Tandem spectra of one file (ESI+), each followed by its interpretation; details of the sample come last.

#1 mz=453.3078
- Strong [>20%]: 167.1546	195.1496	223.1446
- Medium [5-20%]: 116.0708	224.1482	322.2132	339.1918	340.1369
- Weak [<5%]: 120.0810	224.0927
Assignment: Tentative composition C23H41N4O5+. (p = 0.55). Elutes at 213 s.
Peak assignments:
  m/z 116.0708 C5H10NO2+
  m/z 120.0810 C8H10N+
  m/z 167.1546 C10H19N2+
  m/z 195.1496 C11H19N2O+
  m/z 223.1446 C12H19N2O2+
  m/z 322.2132 C17H28N3O3+ loss of C6H13NO2
  m/z 339.1918 C17H27N2O5+ loss of C6H14N2

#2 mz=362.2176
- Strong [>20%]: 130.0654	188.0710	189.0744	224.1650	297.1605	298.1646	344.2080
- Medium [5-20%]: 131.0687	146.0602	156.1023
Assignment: C17H32NO7+; most likely C17H31NO7 as [M+H]+. No structure assigned. A better scan would help confirm this. (p = 0.80). Elutes at 270 s.
Peak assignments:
  m/z 130.0654 C9H8N+
  m/z 146.0602 C9H8NO+
  m/z 156.1023 C8H14NO2+
  m/z 188.0710 C11H10NO2+ loss of C6H22O5
  m/z 224.1650 C13H22NO2+ loss of C4H10O5
  m/z 344.2080 C17H30NO6+ loss of H2O

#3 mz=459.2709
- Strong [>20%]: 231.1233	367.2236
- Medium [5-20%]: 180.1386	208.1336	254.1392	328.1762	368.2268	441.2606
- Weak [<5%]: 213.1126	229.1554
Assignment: Candidate ion formulas, none certain: C22H39N2O8+ (score 0.74, explains 92%). Top candidate: [M+H]+ of C22H38N2O8. If C22H39N2O8+: fragment formulas: 441.2606 C22H37N2O7+, 367.2236 C19H31N2O5+, 328.1762 C16H26NO6+, 254.1392 C13H20NO4+, 231.1233 C11H19O5+, 213.1126 C11H17O4+, 208.1336 C12H18NO2+, 180.1386 C11H18NO+. Mass differences fit H2O to 441.2606. Elutes at 259 s.

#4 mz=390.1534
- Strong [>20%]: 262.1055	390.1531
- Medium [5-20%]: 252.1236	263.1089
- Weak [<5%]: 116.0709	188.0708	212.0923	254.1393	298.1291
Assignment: C18H25NNaO7+; most likely C18H25NO7 as [M+Na]+. No structure assigned. Class: Carboxylic acids and derivatives. This ion alone may not settle the call. (p = 0.88). Elutes at 197 s.
Peak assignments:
  m/z 252.1236 C13H18NO4+ loss of C5H7NaO3
  m/z 262.1055 C12H17NNaO4+ loss of C6H8O3
  m/z 298.1291 C14H20NO6+ loss of C4H5NaO
  m/z 390.1531 C18H25NNaO7+ (precursor)

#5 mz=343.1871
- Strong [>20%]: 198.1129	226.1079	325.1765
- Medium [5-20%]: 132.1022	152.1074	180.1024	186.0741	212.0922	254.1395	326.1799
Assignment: Tentative composition C16H27N2O6+. (p = 0.81). Elutes at 179 s.
Peak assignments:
  m/z 132.1022 C6H14NO2+
  m/z 152.1074 C9H14NO+ loss of C7H13NO5
  m/z 180.1024 C10H14NO2+ loss of C6H13NO4
  m/z 198.1129 C10H16NO3+ loss of C6H11NO3
  m/z 212.0922 C10H14NO4+ loss of C6H13NO2
  m/z 226.1079 C11H16NO4+ loss of C5H11NO2
  m/z 254.1395 C13H20NO4+ loss of C3H7NO2
  m/z 325.1765 C16H25N2O5+ loss of H2O

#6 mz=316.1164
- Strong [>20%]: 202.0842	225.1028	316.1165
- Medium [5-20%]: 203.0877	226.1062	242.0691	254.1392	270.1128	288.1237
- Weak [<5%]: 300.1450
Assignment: Tentative composition C15H19NNaO5+. (p = 0.58). Elutes at 238 s.
Peak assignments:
  m/z 202.0842 C10H13NNaO2+ loss of C5H6O3
  m/z 316.1165 C15H19NNaO5+ (precursor)
Ranked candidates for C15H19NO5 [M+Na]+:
  COC(=O)C(Cc1ccccc1)NC(=O)CCCC(=O)O, p=18%
  COC(=O)C(Cc1ccccc1)NC(=O)C(C)CC(=O)O, p=4%
  something else, p=78%

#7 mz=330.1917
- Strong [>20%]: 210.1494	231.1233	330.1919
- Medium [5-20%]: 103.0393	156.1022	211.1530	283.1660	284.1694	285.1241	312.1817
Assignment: Tentative composition C16H28NO6+. (p = 0.72). Elutes at 234 s.
Peak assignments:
  m/z 103.0393 C4H7O3+
  m/z 156.1022 C8H14NO2+ loss of C8H14O4
  m/z 210.1494 C12H20NO2+ loss of C4H8O4
  m/z 231.1233 C11H19O5+ loss of C5H9NO
  m/z 312.1817 C16H26NO5+ loss of H2O
  m/z 330.1919 C16H28NO6+ (precursor)

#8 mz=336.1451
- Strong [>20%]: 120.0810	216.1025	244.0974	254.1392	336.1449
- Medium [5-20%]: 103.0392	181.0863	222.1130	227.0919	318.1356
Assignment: Tentative composition C17H22NO6+. (p = 0.84). Elutes at 187 s.
Peak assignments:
  m/z 103.0392 C4H7O3+
  m/z 120.0810 C8H10N+
  m/z 181.0863 C10H13O3+ loss of C7H9NO3
  m/z 216.1025 C13H14NO2+ loss of C4H8O4
  m/z 222.1130 C12H16NO3+ loss of C5H6O3
  m/z 227.0919 C11H15O5+ loss of C6H7NO
  m/z 244.0974 C14H14NO3+ loss of C3H8O3
  m/z 254.1392 C13H20NO4+ loss of C4H2O2
  m/z 336.1449 C17H22NO6+ (precursor)

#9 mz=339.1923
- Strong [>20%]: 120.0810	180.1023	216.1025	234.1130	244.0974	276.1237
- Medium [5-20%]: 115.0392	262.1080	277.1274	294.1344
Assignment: Tentative composition C17H27N2O5+. (p = 0.61). Elutes at 229 s.
Peak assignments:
  m/z 115.0392 C5H7O3+
  m/z 120.0810 C8H10N+
  m/z 180.1023 C10H14NO2+ loss of C7H13NO3
  m/z 234.1130 C13H16NO3+ loss of C4H11NO2
  m/z 244.0974 C14H14NO3+ loss of C3H13NO2
  m/z 262.1080 C14H16NO4+ loss of C3H11NO
  m/z 276.1237 C15H18NO4+ loss of C2H9NO
  m/z 294.1344 C15H20NO5+ loss of C2H7N

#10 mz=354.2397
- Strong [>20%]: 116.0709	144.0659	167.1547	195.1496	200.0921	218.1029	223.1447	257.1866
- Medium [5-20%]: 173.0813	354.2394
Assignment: C18H32N3O4+; most likely C18H31N3O4 as [M+H]+. No structure assigned. (p = 0.72). Elutes at 170 s.
Peak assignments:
  m/z 116.0709 C5H10NO2+
  m/z 144.0659 C6H10NO3+
  m/z 167.1547 C10H19N2+ loss of C8H13NO4
  m/z 173.0813 C8H13O4+ loss of C10H19N3
  m/z 195.1496 C11H19N2O+ loss of C7H13NO3
  m/z 200.0921 C9H14NO4+ loss of C9H18N2
  m/z 223.1447 C12H19N2O2+ loss of C6H13NO2
  m/z 257.1866 C13H25N2O3+ loss of C5H7NO
  m/z 354.2394 C18H32N3O4+ (precursor)

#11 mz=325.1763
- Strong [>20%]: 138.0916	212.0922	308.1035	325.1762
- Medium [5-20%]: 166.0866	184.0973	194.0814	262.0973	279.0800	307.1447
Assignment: Tentative composition C16H25N2O5+. (p = 0.52). Elutes at 188 s.
Peak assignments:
  m/z 138.0916 C8H12NO+ loss of C8H13NO4
  m/z 166.0866 C9H12NO2+ loss of C7H13NO3
  m/z 184.0973 C9H14NO3+ loss of C7H11NO2
  m/z 194.0814 C10H12NO3+ loss of C6H13NO2
  m/z 212.0922 C10H14NO4+ loss of C6H11NO
  m/z 325.1762 C16H25N2O5+ (precursor)

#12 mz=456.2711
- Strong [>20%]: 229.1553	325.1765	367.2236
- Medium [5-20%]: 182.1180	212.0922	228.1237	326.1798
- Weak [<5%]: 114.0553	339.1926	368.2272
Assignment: C22H38N3O7+; most likely C22H37N3O7 as [M+H]+. No structure assigned. Class: Carboxylic acids and derivatives. (p = 0.86). Elutes at 268 s.
Peak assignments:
  m/z 182.1180 C10H16NO2+
  m/z 212.0922 C10H14NO4+
  m/z 228.1237 C11H18NO4+
  m/z 229.1553 C11H21N2O3+
  m/z 325.1765 C16H25N2O5+ loss of C6H13NO2
  m/z 339.1926 C17H27N2O5+ loss of C5H11NO2
  m/z 367.2236 C19H31N2O5+ loss of C3H7NO2

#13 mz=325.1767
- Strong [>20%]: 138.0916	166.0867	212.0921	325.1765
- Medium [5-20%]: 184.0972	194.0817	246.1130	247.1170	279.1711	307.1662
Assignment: Tentative composition C16H25N2O5+. (p = 0.88). Elutes at 194 s.
Peak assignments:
  m/z 138.0916 C8H12NO+ loss of C8H13NO4
  m/z 166.0867 C9H12NO2+ loss of C7H13NO3
  m/z 184.0972 C9H14NO3+ loss of C7H11NO2
  m/z 194.0817 C10H12NO3+ loss of C6H13NO2
  m/z 212.0921 C10H14NO4+ loss of C6H11NO
  m/z 246.1130 C14H16NO3+ loss of C2H9NO2
  m/z 279.1711 C15H23N2O3+ loss of CH2O2
  m/z 307.1662 C16H23N2O4+ loss of H2O
  m/z 325.1765 C16H25N2O5+ (precursor)

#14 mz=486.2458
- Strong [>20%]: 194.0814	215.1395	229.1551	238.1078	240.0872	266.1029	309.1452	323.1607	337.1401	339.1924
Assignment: Candidate ion formulas, none certain: C22H36N3O9+ (score 0.33, explains 100%). Elutes at 186 s.

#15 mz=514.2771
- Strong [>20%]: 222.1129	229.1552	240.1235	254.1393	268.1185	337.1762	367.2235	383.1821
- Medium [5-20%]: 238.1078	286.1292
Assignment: Candidate ion formulas, none certain: C24H40N3O9+ (score 0.31, explains 100%); C25H44N3O4S2+ (score 0.16, explains 100%). Elutes at 241 s.

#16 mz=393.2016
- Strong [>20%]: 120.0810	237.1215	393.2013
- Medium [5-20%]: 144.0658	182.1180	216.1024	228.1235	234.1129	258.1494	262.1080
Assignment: C20H29N2O6+; most likely C20H28N2O6 as [M+H]+. No structure assigned. Class: Carboxylic acids and derivatives. A better scan would help confirm this. (p = 0.89). Elutes at 247 s.
Peak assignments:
  m/z 120.0810 C8H10N+
  m/z 144.0658 C6H10NO3+
  m/z 182.1180 C10H16NO2+
  m/z 216.1024 C13H14NO2+ loss of C7H15NO4
  m/z 228.1235 C11H18NO4+ loss of C9H11NO2
  m/z 234.1129 C13H16NO3+ loss of C7H13NO3
  m/z 258.1494 C16H20NO2+ loss of C4H9NO4
  m/z 262.1080 C14H16NO4+ loss of C6H13NO2
  m/z 393.2013 C20H29N2O6+ (precursor)

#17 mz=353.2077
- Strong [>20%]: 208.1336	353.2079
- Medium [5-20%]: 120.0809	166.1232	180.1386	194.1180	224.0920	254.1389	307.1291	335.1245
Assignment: Tentative composition C18H29N2O5+. A better scan would help confirm this. (p = 0.80). Elutes at 236 s.
Peak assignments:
  m/z 120.0809 C8H10N+
  m/z 166.1232 C10H16NO+ loss of C8H13NO4
  m/z 180.1386 C11H18NO+ loss of C7H11NO4
  m/z 194.1180 C11H16NO2+ loss of C7H13NO3
  m/z 208.1336 C12H18NO2+ loss of C6H11NO3
  m/z 224.0920 C11H14NO4+ loss of C7H15NO
  m/z 254.1389 C13H20NO4+ loss of C5H9NO
  m/z 353.2079 C18H29N2O5+ (precursor)

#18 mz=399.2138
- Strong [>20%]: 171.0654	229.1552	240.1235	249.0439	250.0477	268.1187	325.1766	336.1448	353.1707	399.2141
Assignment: C19H31N2O7+; most likely C19H30N2O7 as [M+H]+. No structure assigned. A better scan would help confirm this. (p = 0.78). Elutes at 184 s.
Peak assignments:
  m/z 171.0654 C8H11O4+
  m/z 229.1552 C11H21N2O3+ loss of C8H10O4
  m/z 240.1235 C12H18NO4+ loss of C7H13NO3
  m/z 268.1187 C13H18NO5+ loss of C6H13NO2
  m/z 325.1766 C16H25N2O5+ loss of C3H6O2
  m/z 336.1448 C17H22NO6+ loss of C2H9NO
  m/z 353.1707 C17H25N2O6+ loss of C2H6O
  m/z 399.2141 C19H31N2O7+ (precursor)

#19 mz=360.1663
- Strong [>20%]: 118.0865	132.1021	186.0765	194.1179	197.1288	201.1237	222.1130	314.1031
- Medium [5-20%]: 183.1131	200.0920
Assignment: Tentative composition C16H26NO8+. Possibly formed in the source. (p = 0.51). Elutes at 165 s.
Peak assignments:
  m/z 118.0865 C5H12NO2+
  m/z 132.1021 C6H14NO2+
  m/z 186.0765 C8H12NO4+ loss of C8H14O4
  m/z 194.1179 C11H16NO2+ loss of C5H10O6
  m/z 200.0920 C9H14NO4+ loss of C7H12O4
  m/z 222.1130 C12H16NO3+ loss of C4H10O5

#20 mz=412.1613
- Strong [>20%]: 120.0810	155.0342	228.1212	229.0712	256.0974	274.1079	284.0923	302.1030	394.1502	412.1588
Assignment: Tentative composition C19H26NO9+. This ion alone may not settle the call. (p = 0.74). Elutes at 170 s.
Peak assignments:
  m/z 120.0810 C8H10N+
  m/z 155.0342 C7H7O4+
  m/z 229.0712 C10H13O6+ loss of C9H13NO3
  m/z 274.1079 C15H16NO4+ loss of C4H10O5
  m/z 284.0923 C16H14NO4+ loss of C3H12O5
  m/z 302.1030 C16H16NO5+ loss of C3H10O4
  m/z 394.1502 C19H24NO8+ loss of H2O
  m/z 412.1588 C19H26NO9+ (precursor)

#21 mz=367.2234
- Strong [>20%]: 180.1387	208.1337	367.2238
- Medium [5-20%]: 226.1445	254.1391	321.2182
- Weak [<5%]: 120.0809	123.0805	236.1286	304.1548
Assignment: Tentative composition C19H31N2O5+. (p = 0.58). Elutes at 261 s.
Peak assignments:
  m/z 120.0809 C8H10N+
  m/z 123.0805 C8H11O+
  m/z 180.1387 C11H18NO+ loss of C8H13NO4
  m/z 208.1337 C12H18NO2+ loss of C7H13NO3
  m/z 226.1445 C12H20NO3+ loss of C7H11NO2
  m/z 236.1286 C13H18NO3+ loss of C6H13NO2
  m/z 254.1391 C13H20NO4+ loss of C6H11NO
  m/z 304.1548 C17H22NO4+ loss of C2H9NO
  m/z 321.2182 C18H29N2O3+ loss of CH2O2
  m/z 367.2238 C19H31N2O5+ (precursor)

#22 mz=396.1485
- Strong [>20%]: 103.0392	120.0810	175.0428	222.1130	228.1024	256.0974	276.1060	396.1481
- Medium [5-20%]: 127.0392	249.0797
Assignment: Tentative composition C19H26NO6S+. This ion alone may not settle the call. (p = 0.74). Elutes at 221 s.
Peak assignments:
  m/z 103.0392 C4H7O3+
  m/z 120.0810 C8H10N+
  m/z 127.0392 C6H7O3+
  m/z 175.0428 C7H11O3S+
  m/z 222.1130 C12H16NO3+ loss of C7H10O3S
  m/z 228.1024 C14H14NO2+ loss of C5H12O4S
  m/z 249.0797 C10H17O5S+ loss of C9H9NO
  m/z 256.0974 C15H14NO3+ loss of C4H12O3S
  m/z 276.1060 C15H18NO2S+ loss of C4H8O4
  m/z 396.1481 C19H26NO6S+ (precursor)

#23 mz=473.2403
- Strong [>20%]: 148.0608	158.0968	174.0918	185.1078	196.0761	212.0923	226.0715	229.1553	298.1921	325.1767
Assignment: C24H33N4O6+; most likely C24H32N4O6 as [M+H]+. No structure assigned. (p = 0.88). Elutes at 175 s.
Peak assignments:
  m/z 148.0608 C5H10NO4+
  m/z 158.0968 C11H12N+
  m/z 174.0918 C11H12NO+
  m/z 185.1078 C12H13N2+
  m/z 196.0761 C13H10NO+
  m/z 212.0923 C10H14NO4+
  m/z 226.0715 C10H12NO5+
  m/z 229.1553 C11H21N2O3+
  m/z 298.1921 C18H24N3O+ loss of C6H9NO5
  m/z 325.1767 C16H25N2O5+ loss of C8H8N2O

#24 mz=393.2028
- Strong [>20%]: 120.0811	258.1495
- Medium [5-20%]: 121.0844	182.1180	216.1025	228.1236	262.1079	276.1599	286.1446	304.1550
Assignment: Tentative composition C20H29N2O6+. (p = 0.56). Elutes at 258 s.
Peak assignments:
  m/z 120.0811 C8H10N+
  m/z 182.1180 C10H16NO2+
  m/z 216.1025 C13H14NO2+ loss of C7H15NO4
  m/z 228.1236 C11H18NO4+ loss of C9H11NO2
  m/z 258.1495 C16H20NO2+ loss of C4H9NO4
  m/z 262.1079 C14H16NO4+ loss of C6H13NO2
  m/z 276.1599 C16H22NO3+ loss of C4H7NO3
  m/z 286.1446 C17H20NO3+ loss of C3H9NO3
  m/z 304.1550 C17H22NO4+ loss of C3H7NO2

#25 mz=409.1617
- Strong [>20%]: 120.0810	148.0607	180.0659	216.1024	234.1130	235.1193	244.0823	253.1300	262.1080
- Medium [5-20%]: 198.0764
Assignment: Tentatively O=C(O)CCCC(=O)NC(CCC(=O)O)C(=O)NC(Cc1ccccc1)C(=O)O or a related isomer (C19H24N2O8, [M+H]+). Class: Carboxylic acids and derivatives. (p = 0.52). Elutes at 166 s.
Peak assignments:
  m/z 120.0810 C8H10N+
  m/z 148.0607 C5H10NO4+
  m/z 180.0659 C9H10NO3+
  m/z 198.0764 C9H12NO4+
  m/z 216.1024 C13H14NO2+ loss of C6H11NO6
  m/z 234.1130 C13H16NO3+ loss of C6H9NO5
  m/z 244.0823 C10H14NO6+ loss of C9H11NO2
  m/z 262.1080 C14H16NO4+ loss of C5H9NO4
Ranked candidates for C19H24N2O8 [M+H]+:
  O=C(O)CCCC(=O)NC(CCC(=O)O)C(=O)NC(Cc1ccccc1)C(=O)O, p=33%
  something else, p=67%

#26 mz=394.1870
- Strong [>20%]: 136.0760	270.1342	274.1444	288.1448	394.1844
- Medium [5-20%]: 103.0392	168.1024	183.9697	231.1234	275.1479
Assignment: C20H28NO7+; most likely C20H27NO7 as [M+H]+. No structure assigned. (p = 0.81). Elutes at 212 s.
Peak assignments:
  m/z 103.0392 C4H7O3+
  m/z 136.0760 C8H10NO+
  m/z 168.1024 C9H14NO2+
  m/z 231.1234 C11H19O5+ loss of C9H9NO2
  m/z 270.1342 C13H20NO5+ loss of C7H8O2
  m/z 274.1444 C16H20NO3+ loss of C4H8O4
  m/z 288.1448 C13H22NO6+ loss of C7H6O
  m/z 394.1844 C20H28NO7+ (precursor)

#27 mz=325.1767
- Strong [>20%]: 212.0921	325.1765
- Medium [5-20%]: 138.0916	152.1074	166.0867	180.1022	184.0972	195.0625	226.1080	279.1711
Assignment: Tentative composition C16H25N2O5+. (p = 0.76). Elutes at 183 s.
Peak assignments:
  m/z 138.0916 C8H12NO+ loss of C8H13NO4
  m/z 152.1074 C9H14NO+ loss of C7H11NO4
  m/z 166.0867 C9H12NO2+ loss of C7H13NO3
  m/z 180.1022 C10H14NO2+ loss of C6H11NO3
  m/z 184.0972 C9H14NO3+ loss of C7H11NO2
  m/z 212.0921 C10H14NO4+ loss of C6H11NO
  m/z 226.1080 C11H16NO4+ loss of C5H9NO
  m/z 279.1711 C15H23N2O3+ loss of CH2O2
  m/z 325.1765 C16H25N2O5+ (precursor)

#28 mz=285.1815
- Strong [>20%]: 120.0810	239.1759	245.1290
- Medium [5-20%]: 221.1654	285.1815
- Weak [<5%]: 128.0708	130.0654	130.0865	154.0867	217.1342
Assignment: Tentative composition C14H25N2O4+. A better scan would help confirm this. Much of the strong signal is not assigned to this ion. Elutes at 171 s.

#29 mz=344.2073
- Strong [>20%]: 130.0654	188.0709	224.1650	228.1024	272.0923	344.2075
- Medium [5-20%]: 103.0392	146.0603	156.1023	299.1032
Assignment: Composition C17H30NO6+; not identified further. A better scan would help confirm this. (p = 0.94). Elutes at 257 s.
Peak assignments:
  m/z 103.0392 C4H7O3+
  m/z 130.0654 C9H8N+
  m/z 146.0603 C9H8NO+ loss of C8H22O5
  m/z 156.1023 C8H14NO2+ loss of C9H16O4
  m/z 188.0709 C11H10NO2+ loss of C6H20O4
  m/z 224.1650 C13H22NO2+ loss of C4H8O4
  m/z 228.1024 C14H14NO2+ loss of C3H16O4
  m/z 344.2075 C17H30NO6+ (precursor)

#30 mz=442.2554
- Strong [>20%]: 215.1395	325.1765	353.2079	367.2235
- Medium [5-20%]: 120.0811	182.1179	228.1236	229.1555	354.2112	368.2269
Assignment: Tentative composition C21H36N3O7+. (p = 0.53). Elutes at 237 s.
Peak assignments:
  m/z 120.0811 C8H10N+
  m/z 182.1179 C10H16NO2+
  m/z 215.1395 C10H19N2O3+
  m/z 228.1236 C11H18NO4+
  m/z 229.1555 C11H21N2O3+
  m/z 325.1765 C16H25N2O5+ loss of C5H11NO2
  m/z 353.2079 C18H29N2O5+ loss of C3H7NO2
  m/z 367.2235 C19H31N2O5+ loss of C2H5NO2

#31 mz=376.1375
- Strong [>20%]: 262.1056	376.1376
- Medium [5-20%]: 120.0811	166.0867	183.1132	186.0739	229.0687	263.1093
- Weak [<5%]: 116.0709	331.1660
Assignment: C17H23NNaO7+; most likely C17H23NO7 as [M+Na]+. No structure assigned. (p = 0.84). Elutes at 193 s.
Peak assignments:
  m/z 116.0709 C5H10NO2+
  m/z 120.0811 C8H10N+
  m/z 166.0867 C9H12NO2+
  m/z 186.0739 C6H13NNaO4+ loss of C11H10O3
  m/z 229.0687 C8H14NaO6+ loss of C9H9NO
  m/z 262.1056 C12H17NNaO4+ loss of C5H6O3
  m/z 376.1376 C17H23NNaO7+ (precursor)

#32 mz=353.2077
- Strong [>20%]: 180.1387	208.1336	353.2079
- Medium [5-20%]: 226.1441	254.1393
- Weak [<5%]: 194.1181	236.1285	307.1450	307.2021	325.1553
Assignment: Tentative composition C18H29N2O5+. (p = 0.72). Elutes at 241 s.
Peak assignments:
  m/z 180.1387 C11H18NO+ loss of C7H11NO4
  m/z 194.1181 C11H16NO2+ loss of C7H13NO3
  m/z 208.1336 C12H18NO2+ loss of C6H11NO3
  m/z 226.1441 C12H20NO3+ loss of C6H9NO2
  m/z 236.1285 C13H18NO3+ loss of C5H11NO2
  m/z 254.1393 C13H20NO4+ loss of C5H9NO
  m/z 307.2021 C17H27N2O3+ loss of CH2O2
  m/z 353.2079 C18H29N2O5+ (precursor)

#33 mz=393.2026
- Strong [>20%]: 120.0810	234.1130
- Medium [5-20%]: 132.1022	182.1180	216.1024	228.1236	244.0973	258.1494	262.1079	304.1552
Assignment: Tentative composition C20H29N2O6+. (p = 0.56). Elutes at 252 s.
Peak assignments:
  m/z 120.0810 C8H10N+
  m/z 132.1022 C6H14NO2+
  m/z 182.1180 C10H16NO2+
  m/z 216.1024 C13H14NO2+ loss of C7H15NO4
  m/z 228.1236 C11H18NO4+ loss of C9H11NO2
  m/z 234.1130 C13H16NO3+ loss of C7H13NO3
  m/z 244.0973 C14H14NO3+ loss of C6H15NO3
  m/z 258.1494 C16H20NO2+ loss of C4H9NO4
  m/z 262.1079 C14H16NO4+ loss of C6H13NO2
  m/z 304.1552 C17H22NO4+ loss of C3H7NO2

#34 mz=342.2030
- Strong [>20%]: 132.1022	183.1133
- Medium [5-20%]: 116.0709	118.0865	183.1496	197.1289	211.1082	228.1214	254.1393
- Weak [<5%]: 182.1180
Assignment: C16H28N3O5+; most likely C16H27N3O5 as [M+H]+. No structure assigned. (p = 0.78). Elutes at 171 s.
Peak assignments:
  m/z 116.0709 C5H10NO2+
  m/z 118.0865 C5H12NO2+
  m/z 132.1022 C6H14NO2+
  m/z 182.1180 C10H16NO2+ loss of C6H12N2O3
  m/z 183.1133 C9H15N2O2+ loss of C7H13NO3
  m/z 183.1496 C10H19N2O+ loss of C6H9NO4
  m/z 197.1289 C10H17N2O2+ loss of C6H11NO3
  m/z 211.1082 C10H15N2O3+ loss of C6H13NO2
  m/z 254.1393 C13H20NO4+ loss of C3H8N2O

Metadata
Organism or sample type: Novosphingobium sp. CF614
MS platform: Q Exactive
Study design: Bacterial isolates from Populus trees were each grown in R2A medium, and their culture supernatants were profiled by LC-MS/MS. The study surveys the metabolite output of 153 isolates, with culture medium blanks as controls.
Material: culture supernatant
Medium: R2A
Strain: Novosphingobium sp. CF614
Method: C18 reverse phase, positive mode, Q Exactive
Extract: methanol-water (1:1)
Study: Populus trees 153 microbial isolates
Repository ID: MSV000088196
